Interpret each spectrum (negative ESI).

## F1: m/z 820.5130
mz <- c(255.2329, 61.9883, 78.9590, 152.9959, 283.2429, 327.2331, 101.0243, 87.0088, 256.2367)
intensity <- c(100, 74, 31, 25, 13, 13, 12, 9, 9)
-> Best ion formula, uncertain: C45H75NO10P-. CE 27.5.
Annotated peaks: m/z 327.2331 C22H31O2- | m/z 283.2429 C21H31- | m/z 101.0243 C4H5O3- | m/z 87.0088 C3H3O3- | m/z 78.9590 O3P-

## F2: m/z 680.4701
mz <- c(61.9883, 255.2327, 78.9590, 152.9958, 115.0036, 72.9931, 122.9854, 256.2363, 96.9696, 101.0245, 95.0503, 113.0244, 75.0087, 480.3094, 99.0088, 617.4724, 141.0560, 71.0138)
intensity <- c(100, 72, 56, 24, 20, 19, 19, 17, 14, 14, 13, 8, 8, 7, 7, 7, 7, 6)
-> Not annotated. CE 27.5.

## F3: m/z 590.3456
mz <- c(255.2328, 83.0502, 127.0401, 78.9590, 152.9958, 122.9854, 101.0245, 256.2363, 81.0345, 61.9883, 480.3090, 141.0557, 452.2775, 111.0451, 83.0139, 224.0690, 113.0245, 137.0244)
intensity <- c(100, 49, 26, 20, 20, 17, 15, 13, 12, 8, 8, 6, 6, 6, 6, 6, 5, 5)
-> Candidate ion formulas, none certain: C29H53NO9P- (95% of fragment height). Top candidate: [M-H]- of C29H54NO9P. Assuming C29H53NO9P-: assigned ions: 480.3090 C23H47NO7P-, 452.2775 C21H43NO7P-, 224.0690 C7H15NO5P-, 141.0557 C7H9O3-, 137.0244 C7H5O3-, 127.0401 C6H7O3-, 122.9854 C2H4O4P-, 113.0245 C5H5O3-, 111.0451 C6H7O2-, 101.0245 C4H5O3-, 83.0502 C5H7O-, 83.0139 C4H3O2-, 81.0345 C5H5O-, 78.9590 O3P-. CE 27.5.

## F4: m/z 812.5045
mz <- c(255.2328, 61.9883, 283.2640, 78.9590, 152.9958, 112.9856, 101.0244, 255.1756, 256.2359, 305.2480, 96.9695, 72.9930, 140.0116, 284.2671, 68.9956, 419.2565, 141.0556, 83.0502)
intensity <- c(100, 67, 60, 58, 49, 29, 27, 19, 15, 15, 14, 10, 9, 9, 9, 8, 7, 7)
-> Not annotated. CE 27.5.

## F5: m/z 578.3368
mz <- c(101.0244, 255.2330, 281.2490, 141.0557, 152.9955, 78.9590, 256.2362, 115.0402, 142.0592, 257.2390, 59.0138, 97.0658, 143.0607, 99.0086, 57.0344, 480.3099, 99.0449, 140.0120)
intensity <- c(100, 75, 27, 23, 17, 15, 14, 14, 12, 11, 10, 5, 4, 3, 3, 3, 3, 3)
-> Best ion formula, uncertain: C28H51NO9P-. CE 27.5.

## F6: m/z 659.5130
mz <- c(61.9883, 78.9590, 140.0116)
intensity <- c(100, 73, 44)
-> Best ion formula, uncertain: C36H72N2O6P-. Likely class: Organic phosphoric acids and derivatives. CE 27.5.
Annotated peaks: m/z 140.0116 C2H7NO4P- | m/z 78.9590 O3P-

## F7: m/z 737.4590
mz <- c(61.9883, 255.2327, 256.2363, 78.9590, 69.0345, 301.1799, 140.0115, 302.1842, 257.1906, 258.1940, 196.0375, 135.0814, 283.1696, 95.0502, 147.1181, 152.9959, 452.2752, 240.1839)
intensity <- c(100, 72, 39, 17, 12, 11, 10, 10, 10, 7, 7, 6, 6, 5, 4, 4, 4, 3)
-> Unassigned. CE 27.5.

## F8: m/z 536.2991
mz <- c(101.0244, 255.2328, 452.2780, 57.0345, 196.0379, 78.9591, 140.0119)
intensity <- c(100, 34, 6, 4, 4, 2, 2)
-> Likely the lipid PE 20:1;O (C25H48NO9P, [M-H]-). CE 27.5.
Annotated peaks: m/z 452.2780 C21H43NO7P- | m/z 101.0244 C4H5O3- | m/z 57.0345 C3H5O-

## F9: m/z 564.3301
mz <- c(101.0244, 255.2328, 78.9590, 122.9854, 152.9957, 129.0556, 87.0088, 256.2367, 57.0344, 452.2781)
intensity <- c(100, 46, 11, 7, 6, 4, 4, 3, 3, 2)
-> Candidate ion formulas, none certain: C27H51NO9P- (93% of fragment height). Assuming C27H51NO9P-: fragment formulas: 129.0556 C6H9O3-, 122.9854 C2H4O4P-, 101.0244 C4H5O3-, 78.9590 O3P-. CE 27.5.

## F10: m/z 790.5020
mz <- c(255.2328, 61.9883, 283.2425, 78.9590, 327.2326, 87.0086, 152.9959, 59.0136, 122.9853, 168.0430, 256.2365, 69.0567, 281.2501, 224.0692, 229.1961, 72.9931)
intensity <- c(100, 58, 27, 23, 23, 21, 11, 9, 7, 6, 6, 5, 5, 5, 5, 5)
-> Not annotated. CE 27.5.

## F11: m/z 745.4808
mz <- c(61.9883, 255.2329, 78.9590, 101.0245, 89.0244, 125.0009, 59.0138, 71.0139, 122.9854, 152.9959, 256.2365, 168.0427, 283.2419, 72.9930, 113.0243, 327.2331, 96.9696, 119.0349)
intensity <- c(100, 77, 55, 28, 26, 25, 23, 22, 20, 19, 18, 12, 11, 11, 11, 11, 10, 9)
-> Unknown. CE 27.5.

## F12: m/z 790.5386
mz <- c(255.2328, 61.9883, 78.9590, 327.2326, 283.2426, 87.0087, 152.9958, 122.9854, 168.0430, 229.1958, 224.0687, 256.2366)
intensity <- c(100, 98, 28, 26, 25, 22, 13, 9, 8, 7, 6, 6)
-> Best ion formula, uncertain: C45H77NO8P-. This ion alone may not settle the call. CE 27.5.
Annotated peaks: m/z 327.2326 C22H31O2- | m/z 283.2426 C21H31- | m/z 229.1958 C17H25- | m/z 224.0687 C7H15NO5P- | m/z 168.0430 C4H11NO4P- | m/z 122.9854 C2H4O4P- | m/z 87.0087 C3H3O3- | m/z 78.9590 O3P-

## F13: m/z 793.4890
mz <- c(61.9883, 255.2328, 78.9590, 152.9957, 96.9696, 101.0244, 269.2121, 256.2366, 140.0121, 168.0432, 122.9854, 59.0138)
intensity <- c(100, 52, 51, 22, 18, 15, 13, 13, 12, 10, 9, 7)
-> No annotation. CE 27.5.

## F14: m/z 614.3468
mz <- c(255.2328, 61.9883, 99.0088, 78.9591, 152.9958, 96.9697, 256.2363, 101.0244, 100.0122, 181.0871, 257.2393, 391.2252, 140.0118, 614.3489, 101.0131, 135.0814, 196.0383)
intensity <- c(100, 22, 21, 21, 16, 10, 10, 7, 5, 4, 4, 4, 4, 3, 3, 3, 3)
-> Candidate ion formulas, none certain: C31H53NO9P- (82% of fragment height). Assuming C31H53NO9P-: assigned ions: 181.0871 C10H13O3-, 101.0244 C4H5O3-, 99.0088 C4H3O3-, 96.9697 H2O4P-, 78.9591 O3P-. CE 27.5.

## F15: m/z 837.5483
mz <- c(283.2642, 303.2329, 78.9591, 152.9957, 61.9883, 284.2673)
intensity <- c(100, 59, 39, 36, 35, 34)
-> Ion formula C46H79NO10P-; adduct and structure open. Likely class: Glycerophospholipids. What was isolated is the M+1 isotope of that ion. CE 27.5.

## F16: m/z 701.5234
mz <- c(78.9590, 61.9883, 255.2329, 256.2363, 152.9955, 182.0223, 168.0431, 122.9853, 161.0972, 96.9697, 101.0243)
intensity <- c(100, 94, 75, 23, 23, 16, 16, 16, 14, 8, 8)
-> Candidate ion formulas, none certain: C38H74N2O7P- (92% of fragment height). CE 27.5.

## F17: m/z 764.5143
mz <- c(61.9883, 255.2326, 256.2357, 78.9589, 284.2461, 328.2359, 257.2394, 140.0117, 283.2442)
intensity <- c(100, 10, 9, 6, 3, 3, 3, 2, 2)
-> Best ion formula, uncertain: C43H73NO8P-. Likely class: Glycerophospholipids. What was isolated is the M+2 isotope of that ion. CE 27.5.

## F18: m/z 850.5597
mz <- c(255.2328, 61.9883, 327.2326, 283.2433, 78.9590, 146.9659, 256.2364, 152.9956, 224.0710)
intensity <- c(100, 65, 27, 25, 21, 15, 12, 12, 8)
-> Best ion formula, uncertain: C47H81NO10P-. CE 27.5.
Annotated peaks: m/z 327.2326 C22H31O2- | m/z 283.2433 C21H31- | m/z 224.0710 C14H10NO2- | m/z 78.9590 O3P-

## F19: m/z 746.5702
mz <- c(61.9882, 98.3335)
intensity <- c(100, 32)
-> Best ion formula, uncertain: C41H78NO10-. What was isolated is the M+2 isotope of that ion. CE 27.5.

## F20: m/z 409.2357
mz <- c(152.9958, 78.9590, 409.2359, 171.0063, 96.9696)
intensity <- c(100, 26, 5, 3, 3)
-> Likely the lipid LPA 16:0 (C19H39O7P, [M-H]-). CE 27.5.
Annotated peaks: m/z 409.2359 C19H38O7P- precursor | m/z 78.9590 O3P-

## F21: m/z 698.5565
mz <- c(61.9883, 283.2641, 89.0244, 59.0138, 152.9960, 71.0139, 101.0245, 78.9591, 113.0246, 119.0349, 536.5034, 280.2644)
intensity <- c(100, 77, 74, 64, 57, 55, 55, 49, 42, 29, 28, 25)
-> Best ion formula, uncertain: C40H76NO8-. CE 27.5.
Annotated peaks: m/z 536.5034 C34H66NO3- | m/z 283.2641 C18H35O2- | m/z 280.2644 C18H34NO- | m/z 119.0349 C4H7O4- | m/z 113.0246 C5H5O3- | m/z 101.0245 C4H5O3- | m/z 89.0244 C3H5O3- | m/z 71.0139 C3H3O2- | m/z 59.0138 C2H3O2-

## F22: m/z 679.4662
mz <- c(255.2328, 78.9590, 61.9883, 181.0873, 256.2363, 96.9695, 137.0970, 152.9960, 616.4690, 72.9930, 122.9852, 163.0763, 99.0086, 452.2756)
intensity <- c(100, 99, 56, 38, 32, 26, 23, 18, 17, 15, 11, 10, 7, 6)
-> Candidate ion formulas, none certain: C34H68N2O9P- (89% of fragment height). CE 27.5.

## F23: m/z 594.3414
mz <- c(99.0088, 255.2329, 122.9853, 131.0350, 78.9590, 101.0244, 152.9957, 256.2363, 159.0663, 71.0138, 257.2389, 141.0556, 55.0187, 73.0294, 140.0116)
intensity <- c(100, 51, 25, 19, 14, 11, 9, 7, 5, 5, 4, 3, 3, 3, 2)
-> Likely the lipid PC 20:1;O2 (C28H54NO10P, [M-H]-). CE 27.5.
Annotated peaks: m/z 159.0663 C7H11O4- | m/z 131.0350 C5H7O4- | m/z 122.9853 C2H4O4P- | m/z 101.0244 C4H5O3- | m/z 99.0088 C4H3O3- | m/z 78.9590 O3P- | m/z 71.0138 C3H3O2-

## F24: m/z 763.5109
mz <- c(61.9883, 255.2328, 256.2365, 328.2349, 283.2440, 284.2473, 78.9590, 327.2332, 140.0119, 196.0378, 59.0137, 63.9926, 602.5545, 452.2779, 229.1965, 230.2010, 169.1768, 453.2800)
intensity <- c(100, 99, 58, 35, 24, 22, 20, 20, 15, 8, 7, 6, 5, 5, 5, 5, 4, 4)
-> Ion formula C43H73NO8P-; adduct and structure open. Likely class: Glycerophospholipids. What was isolated is the M+1 isotope of that ion. CE 27.5.

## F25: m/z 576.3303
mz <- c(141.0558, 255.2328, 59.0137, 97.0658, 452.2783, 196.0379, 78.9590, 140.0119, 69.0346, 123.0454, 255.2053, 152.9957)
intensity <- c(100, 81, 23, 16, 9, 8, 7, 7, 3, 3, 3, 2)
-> Best ion formula, uncertain: C28H51NO9P-. CE 27.5.
Annotated peaks: m/z 452.2783 C21H43NO7P- | m/z 196.0379 C5H11NO5P- | m/z 141.0558 C7H9O3- | m/z 140.0119 C2H7NO4P- | m/z 97.0658 C6H9O- | m/z 78.9590 O3P- | m/z 59.0137 C2H3O2-
